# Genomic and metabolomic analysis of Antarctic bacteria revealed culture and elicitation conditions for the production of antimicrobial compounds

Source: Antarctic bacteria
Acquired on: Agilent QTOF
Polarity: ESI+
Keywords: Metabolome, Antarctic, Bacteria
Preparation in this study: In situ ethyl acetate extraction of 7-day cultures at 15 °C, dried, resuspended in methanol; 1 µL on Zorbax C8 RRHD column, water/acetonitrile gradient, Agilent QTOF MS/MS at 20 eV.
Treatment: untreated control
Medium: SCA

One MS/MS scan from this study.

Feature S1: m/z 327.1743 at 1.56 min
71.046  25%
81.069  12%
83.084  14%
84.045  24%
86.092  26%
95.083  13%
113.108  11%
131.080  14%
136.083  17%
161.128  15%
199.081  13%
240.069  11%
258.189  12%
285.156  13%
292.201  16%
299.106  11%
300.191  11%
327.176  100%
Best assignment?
Small ions: 113.108 C6H13N2+, 84.045 C4H6NO+, 83.084 C6H11+.
